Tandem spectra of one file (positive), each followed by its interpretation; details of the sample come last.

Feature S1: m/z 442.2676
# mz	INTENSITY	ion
230.1155	100	C9H16N3O4+
231.1179	15
442.2700	13	C20H36N5O6+ (precursor)
185.1665	9	C10H21N2O+
244.1337	8	C10H18N3O4+
215.1039	6	C9H15N2O4+
86.0951	5	C5H12N+
136.0812	5
213.1547	4
232.1223	4
201.1261	3
169.1376	3
215.1385	3
217.1218	3
339.2241	3
203.0941	3
321.2119	3
205.1077	2
ID: C20H36N5O6+; most likely C20H35N5O6 as [M+H]+. No structure assigned. Elutes at 1.9 min.
Candidates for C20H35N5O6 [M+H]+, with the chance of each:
  0.08 CCC(C)C(N)C(=O)NC(C(=O)N1CCCC1C(=O)NC(CC(N)=O)C(=O)O)C(C)C (in silico)
  0.04 CC(C)CC(N)C(=O)NC(C(=O)N1CCCC1C(=O)NC(CC(N)=O)C(=O)O)C(C)C (in silico)
  0.88 something else

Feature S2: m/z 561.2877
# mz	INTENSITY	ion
561.2869	100	C23H41N6O10+ (precursor)
214.1223	31
456.2491	27	C20H34N5O7+
343.1638	23
244.0957	16
215.1436	14	C15H19O+
558.2975	13
326.1319	11	C9H20N5O8+
559.3055	9
312.1593	9	C14H22N3O5+
169.1001	9	C8H13N2O2+
457.2483	7
197.0946	6	C9H13N2O3+
428.2505	6
127.0875	6	C6H11N2O+
317.1580	6
330.1800	6
344.1761	6
ID: C23H41N6O10+; most likely C23H40N6O10 as [M+H]+. No structure assigned. This scan alone may not settle the call. Elutes at 2.0 min.
Candidates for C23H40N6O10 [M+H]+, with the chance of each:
  0.14 CCC(C)C(NC(=O)C(CCC(=O)O)NC(=O)C(CC(N)=O)NC(=O)C(N)C(C)C)C(=O)NC(CO)C(=O)O (in silico)
  0.86 something else

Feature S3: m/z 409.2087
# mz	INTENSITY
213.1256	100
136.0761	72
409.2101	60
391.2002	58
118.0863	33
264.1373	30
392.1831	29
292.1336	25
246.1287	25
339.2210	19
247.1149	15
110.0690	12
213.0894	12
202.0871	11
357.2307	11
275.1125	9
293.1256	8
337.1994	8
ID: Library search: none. Ranked ion formulas (unconfirmed): C19H29N4O6+ (score 0.54, explains 87%); C17H30N4NaO6+ (score 0.16, explains 90%). Top candidate: [M+H]+ of C19H28N4O6. If C19H29N4O6+: main product ions: 392.1831 C19H26N3O6+, 391.2002 C19H27N4O5+, 293.1256 C13H17N4O4+, 246.1287 C18H16N+, 213.1256 C10H17N2O3+, 213.0894 C9H13N2O4+, 202.0871 C12H12NO2+, 136.0761 C8H10NO+, 118.0863 C5H12NO2+. Neutral losses: NH3 to 392.1831, H2O to 391.2002. Elutes at 2.0 min.

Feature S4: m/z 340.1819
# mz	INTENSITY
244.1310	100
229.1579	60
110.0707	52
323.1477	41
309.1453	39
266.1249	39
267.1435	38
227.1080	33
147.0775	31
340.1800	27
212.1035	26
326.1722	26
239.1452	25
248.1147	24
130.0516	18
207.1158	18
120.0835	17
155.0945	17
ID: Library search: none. No confident formula. Elutes at 1.9 min.

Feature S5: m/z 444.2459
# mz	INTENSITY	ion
230.1143	100	C9H16N3O4+
215.1389	80
444.2451	60	C19H34N5O7+ (precursor)
185.0934	18	C8H13N2O3+
213.0898	16	C9H13N2O4+
244.1496	16
231.1179	15
442.2650	14
217.1190	11	C9H17N2O4+
140.0702	11
184.1098	10	C8H14N3O2+
427.2180	10	C19H31N4O7+ (NH3 lost)
157.1001	9	C7H13N2O2+
188.0691	9
203.1247	8
356.1120	7
213.1570	7
426.1628	7
ID: Tentative composition C19H34N5O7+. This scan alone may not settle the call. Elutes at 1.9 min.

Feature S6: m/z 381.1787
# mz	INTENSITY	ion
120.0822	100	C8H10N+
276.1336	53
381.1779	50	C17H25N4O6+ (precursor)
165.1043	25	C9H13N2O+
217.0842	20	C8H13N2O5+
216.0989	17	C8H14N3O4+
234.1101	9	C8H16N3O5+
277.1434	9
121.0847	8
156.0733	8
364.1558	8	C17H22N3O6+ (NH3 lost)
186.0959	7
331.2215	6
339.2163	5
136.0773	5	C8H10NO+
248.1448	5
166.1109	5
363.1687	5	C17H23N4O5+ (H2O lost)
ID: Tentatively Phe-Ser-Gln, NC(=O)CCC(NC(=O)C(CO)NC(=O)C(N)Cc1ccccc1)C(=O)O or a related isomer (C17H24N4O6, [M+H]+). Likely class: Polypeptides. This scan alone may not settle the call. Elutes at 1.7 min.
Candidates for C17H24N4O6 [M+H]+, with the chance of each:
  0.59 Phe-Ser-Gln, NC(=O)CCC(NC(=O)C(CO)NC(=O)C(N)Cc1ccccc1)C(=O)O
  0.41 something else

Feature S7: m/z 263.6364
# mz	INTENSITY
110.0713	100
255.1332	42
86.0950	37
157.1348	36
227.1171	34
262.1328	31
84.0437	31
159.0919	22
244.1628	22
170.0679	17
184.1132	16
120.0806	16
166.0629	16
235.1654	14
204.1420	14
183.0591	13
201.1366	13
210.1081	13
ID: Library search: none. No confident formula. Elutes at 1.8 min.

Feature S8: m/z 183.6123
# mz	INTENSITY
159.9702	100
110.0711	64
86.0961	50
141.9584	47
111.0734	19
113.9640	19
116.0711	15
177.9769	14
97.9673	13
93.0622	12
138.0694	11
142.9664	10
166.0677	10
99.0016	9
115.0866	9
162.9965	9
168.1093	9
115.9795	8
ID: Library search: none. No confident formula. Elutes at 1.7 min.

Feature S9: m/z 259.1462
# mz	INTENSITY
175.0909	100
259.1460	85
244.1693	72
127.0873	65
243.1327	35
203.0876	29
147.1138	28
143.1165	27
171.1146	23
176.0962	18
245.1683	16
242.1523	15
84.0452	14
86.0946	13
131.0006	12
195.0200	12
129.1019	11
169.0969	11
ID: Tentative composition C13H20N2NaO2+. Another ion of the same compound would help confirm this. Some main peaks are unassigned, so the spectrum may be mixed. Elutes at 1.6 min.

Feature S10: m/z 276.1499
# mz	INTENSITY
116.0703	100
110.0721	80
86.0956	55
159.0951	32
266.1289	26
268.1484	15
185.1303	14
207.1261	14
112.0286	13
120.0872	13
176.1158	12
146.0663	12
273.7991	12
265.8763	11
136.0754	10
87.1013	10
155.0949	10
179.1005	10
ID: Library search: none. No confident formula. Low-mass fragments fit 116.0703 C5H10NO2+, 86.0956 C5H12N+. Elutes at 2.0 min.

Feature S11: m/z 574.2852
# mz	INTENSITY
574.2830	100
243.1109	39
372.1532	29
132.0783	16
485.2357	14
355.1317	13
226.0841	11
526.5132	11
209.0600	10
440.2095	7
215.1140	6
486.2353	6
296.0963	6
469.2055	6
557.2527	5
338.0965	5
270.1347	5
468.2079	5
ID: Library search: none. No confident formula. Elutes at 1.9 min.

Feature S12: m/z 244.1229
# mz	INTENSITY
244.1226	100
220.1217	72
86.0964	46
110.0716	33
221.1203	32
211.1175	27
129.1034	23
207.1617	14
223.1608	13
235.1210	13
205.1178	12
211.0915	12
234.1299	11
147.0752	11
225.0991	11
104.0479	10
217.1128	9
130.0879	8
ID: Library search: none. No confident formula. Neutral losses: HCN to 217.1128. Low-mass fragments fit 86.0964 C5H12N+. Elutes at 1.8 min.

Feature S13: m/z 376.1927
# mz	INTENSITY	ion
376.1916	100	C19H26N3O5+ (precursor)
86.0959	52	C5H12N+
312.1975	51
374.2302	39
136.0769	37	C8H10NO+
263.1397	32	C14H19N2O3+
199.1804	26
229.1568	23	C11H21N2O3+
116.0711	22	C5H10NO2+
125.0736	20	C6H9N2O+
235.1443	19	C13H19N2O2+
227.1858	18
357.1896	18
261.1247	17	C14H17N2O3+
148.0623	16	C5H10NO4+
360.1709	14
245.0957	13
374.1837	13
ID: Tentative composition C19H26N3O5+. This scan alone may not settle the call. Elutes at 2.0 min.
Candidates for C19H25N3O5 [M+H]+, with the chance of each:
  0.11 Pro-Tyr-Pro, O=C(NC(Cc1ccc(O)cc1)C(=O)N1CCCC1C(=O)O)C1CCCN1
  0.89 something else

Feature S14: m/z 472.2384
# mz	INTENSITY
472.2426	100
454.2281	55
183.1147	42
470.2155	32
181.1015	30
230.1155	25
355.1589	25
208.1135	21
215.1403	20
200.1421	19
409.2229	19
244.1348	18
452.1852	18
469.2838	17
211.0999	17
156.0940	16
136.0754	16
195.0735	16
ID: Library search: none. Ranked ion formulas (unconfirmed): C24H35NNaO7+ (score 0.18, explains 87%). Neutral losses: H2O to 454.2281. Elutes at 2.0 min.

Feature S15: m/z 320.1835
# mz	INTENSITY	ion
173.1316	100
86.0952	71	C5H12N+
201.1271	57
302.1714	42	C13H24N3O5+ (H2O lost)
310.1631	19
320.1813	18	C13H26N3O6+ (precursor)
233.1526	16	C10H21N2O4+ (C3H5NO2 lost)
203.1033	16	C8H15N2O4+
144.0821	16	C10H10N+
156.1030	14	C8H14NO2+
262.0694	13
174.1383	13
302.1301	12
246.9922	12
88.0394	11	C3H6NO2+
171.1567	11
220.0482	11
311.6800	11
ID: C13H26N3O6+; most likely C13H25N3O6 as [M+H]+. No structure assigned. This scan alone may not settle the call. Elutes at 1.6 min.

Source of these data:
Source: Mus musculus
Acquired on: maXis
Preparation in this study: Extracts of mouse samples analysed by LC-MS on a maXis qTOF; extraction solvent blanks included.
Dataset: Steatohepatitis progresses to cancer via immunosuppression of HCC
